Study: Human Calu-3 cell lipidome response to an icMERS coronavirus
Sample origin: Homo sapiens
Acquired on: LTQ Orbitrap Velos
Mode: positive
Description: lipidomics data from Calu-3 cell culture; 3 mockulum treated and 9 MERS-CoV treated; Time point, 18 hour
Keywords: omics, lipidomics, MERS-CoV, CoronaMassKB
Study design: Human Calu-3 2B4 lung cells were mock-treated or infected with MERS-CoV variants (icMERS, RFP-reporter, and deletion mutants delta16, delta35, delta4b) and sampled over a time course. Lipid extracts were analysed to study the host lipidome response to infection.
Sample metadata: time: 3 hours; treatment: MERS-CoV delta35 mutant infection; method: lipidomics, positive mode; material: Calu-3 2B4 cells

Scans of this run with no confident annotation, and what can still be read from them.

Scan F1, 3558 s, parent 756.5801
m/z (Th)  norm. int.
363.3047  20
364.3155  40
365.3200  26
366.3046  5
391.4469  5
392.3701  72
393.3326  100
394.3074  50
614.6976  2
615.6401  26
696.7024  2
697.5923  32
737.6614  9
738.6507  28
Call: Tentative composition C43H81NO7P+. What was isolated is the M+2 isotope of that ion.

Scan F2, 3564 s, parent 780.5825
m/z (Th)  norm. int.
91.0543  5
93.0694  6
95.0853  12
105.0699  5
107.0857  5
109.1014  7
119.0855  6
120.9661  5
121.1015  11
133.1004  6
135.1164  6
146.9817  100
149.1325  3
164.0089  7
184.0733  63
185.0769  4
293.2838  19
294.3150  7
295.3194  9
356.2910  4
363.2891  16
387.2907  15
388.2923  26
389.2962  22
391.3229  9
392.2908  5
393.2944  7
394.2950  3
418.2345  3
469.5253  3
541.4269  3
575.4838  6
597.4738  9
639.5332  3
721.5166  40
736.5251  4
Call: Small ions: 135.1164 C10H15+, 133.1004 C10H13+, 121.1015 C9H13+, 119.0855 C9H11+, 109.1014 C8H13+, 107.0857 C8H11+, 95.0853 C7H11+, 93.0694 C7H9+, 91.0543 C7H7+.

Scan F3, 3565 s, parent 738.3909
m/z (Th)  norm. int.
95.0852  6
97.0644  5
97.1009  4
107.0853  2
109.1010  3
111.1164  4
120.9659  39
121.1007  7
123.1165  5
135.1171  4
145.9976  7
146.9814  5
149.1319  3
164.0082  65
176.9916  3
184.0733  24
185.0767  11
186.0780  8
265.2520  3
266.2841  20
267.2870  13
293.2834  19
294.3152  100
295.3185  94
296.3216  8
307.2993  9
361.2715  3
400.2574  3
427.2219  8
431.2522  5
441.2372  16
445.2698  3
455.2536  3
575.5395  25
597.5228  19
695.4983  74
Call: Small ions: 121.1007 C9H13+, 95.0852 C7H11+.

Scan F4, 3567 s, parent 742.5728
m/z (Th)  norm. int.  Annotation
95.0853  3
109.1011  2
135.1170  3
146.9817  6
184.0733  34  C5H15NO4P+
265.2525  3
292.2993  3
306.3156  4  C21H40N+
311.2582  3
325.2735  10  C20H37O3+
337.2739  15  C21H37O3+
339.2891  100  C21H39O3+
353.3047  64  C22H41O3+
365.3043  5  C23H41O3+
367.3207  8  C23H43O3+
390.2767  10  C20H41NO4P+
404.2918  17  C21H43NO4P+
406.3084  2
537.5240  8  C35H69O3+
559.5085  2
683.4974  22
742.5701  5  C42H81NO7P+ precursor
Call: Tentative composition C42H81NO7P+.

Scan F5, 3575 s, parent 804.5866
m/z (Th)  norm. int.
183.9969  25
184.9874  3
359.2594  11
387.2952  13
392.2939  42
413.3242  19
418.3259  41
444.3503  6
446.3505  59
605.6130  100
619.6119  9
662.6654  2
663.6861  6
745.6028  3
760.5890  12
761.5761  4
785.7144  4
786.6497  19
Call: Ion formula C47H83NO7P+; adduct and structure open. This scan alone may not settle the call.

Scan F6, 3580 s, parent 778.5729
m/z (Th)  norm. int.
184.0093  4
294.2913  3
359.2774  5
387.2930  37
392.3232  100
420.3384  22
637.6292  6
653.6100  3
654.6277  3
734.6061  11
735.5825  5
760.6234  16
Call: Tentative composition C45H81NO7P+.

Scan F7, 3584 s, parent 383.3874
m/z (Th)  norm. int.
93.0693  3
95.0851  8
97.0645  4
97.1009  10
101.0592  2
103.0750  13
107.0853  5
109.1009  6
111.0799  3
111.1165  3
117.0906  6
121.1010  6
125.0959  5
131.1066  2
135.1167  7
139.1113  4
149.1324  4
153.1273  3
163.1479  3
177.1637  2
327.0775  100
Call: Likely formula C25H50O2 ([M+H]+, ion C25H51O2+). Much of the strong signal is not assigned to this ion.

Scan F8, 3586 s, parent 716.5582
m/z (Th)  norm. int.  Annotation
183.9886  3
325.2864  10
339.2595  28
353.4031  4
364.2759  14
378.2750  100  C19H41NO4P+
392.2820  48
406.3193  2
575.5463  3
698.6442  19
Call: Likely formula C40H78NO7P ([M+H]+, ion C40H79NO7P+). Class: Glycerophospholipids. This scan alone may not settle the call.

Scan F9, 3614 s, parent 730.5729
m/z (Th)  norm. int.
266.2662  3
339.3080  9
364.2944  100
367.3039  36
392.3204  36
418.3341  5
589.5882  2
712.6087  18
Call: Tentative composition C41H81NO7P+. This scan alone may not settle the call.

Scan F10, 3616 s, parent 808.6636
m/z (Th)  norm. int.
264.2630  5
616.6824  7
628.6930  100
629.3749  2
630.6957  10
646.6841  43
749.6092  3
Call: Ion formula C48H90NO8+; adduct and structure open. This scan alone may not settle the call.

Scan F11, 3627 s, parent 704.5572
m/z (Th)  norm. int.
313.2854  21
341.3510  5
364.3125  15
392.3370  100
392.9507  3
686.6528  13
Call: Ion formula C39H79NO7P+; adduct and structure open. This scan alone may not settle the call.

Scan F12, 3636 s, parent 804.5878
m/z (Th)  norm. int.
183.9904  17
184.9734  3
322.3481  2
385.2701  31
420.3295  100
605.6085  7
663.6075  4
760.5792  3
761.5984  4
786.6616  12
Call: Ion formula C47H83NO7P+; adduct and structure open. This scan alone may not settle the call.

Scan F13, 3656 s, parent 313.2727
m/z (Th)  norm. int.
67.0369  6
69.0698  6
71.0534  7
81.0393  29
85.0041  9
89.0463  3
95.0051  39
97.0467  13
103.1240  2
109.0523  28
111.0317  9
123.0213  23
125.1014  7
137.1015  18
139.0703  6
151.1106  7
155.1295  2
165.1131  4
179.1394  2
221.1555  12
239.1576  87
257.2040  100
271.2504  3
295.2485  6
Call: Ion formula C19H37O3+; adduct and structure open. This scan alone may not settle the call. Much of the strong signal is not assigned to this ion.

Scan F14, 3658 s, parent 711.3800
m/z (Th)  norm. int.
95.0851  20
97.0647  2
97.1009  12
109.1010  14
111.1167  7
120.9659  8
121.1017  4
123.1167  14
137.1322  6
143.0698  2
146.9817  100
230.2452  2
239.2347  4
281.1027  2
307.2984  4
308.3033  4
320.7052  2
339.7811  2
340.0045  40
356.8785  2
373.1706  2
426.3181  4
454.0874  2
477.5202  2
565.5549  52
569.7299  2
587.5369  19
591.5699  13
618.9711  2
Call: Small ions: 137.1322 C10H17+, 123.1167 C9H15+, 111.1167 C8H15+, 109.1010 C8H13+, 97.1009 C7H13+, 95.0851 C7H11+.

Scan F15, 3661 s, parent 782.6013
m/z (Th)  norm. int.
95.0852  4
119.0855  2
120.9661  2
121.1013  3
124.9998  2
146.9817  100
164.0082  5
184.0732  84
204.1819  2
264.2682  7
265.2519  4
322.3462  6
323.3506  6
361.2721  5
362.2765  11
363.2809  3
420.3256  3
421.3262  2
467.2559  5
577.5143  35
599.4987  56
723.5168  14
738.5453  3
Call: Tentative composition C45H85NO7P+. This scan alone may not settle the call.

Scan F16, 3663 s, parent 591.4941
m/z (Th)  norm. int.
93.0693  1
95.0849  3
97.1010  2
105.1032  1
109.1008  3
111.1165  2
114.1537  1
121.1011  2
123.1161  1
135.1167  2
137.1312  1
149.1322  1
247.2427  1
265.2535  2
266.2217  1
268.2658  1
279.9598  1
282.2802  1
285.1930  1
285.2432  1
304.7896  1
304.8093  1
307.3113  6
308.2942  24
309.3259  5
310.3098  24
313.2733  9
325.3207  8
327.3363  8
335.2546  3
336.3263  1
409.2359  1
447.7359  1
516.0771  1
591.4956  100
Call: Tentative composition C35H68NaO5+.
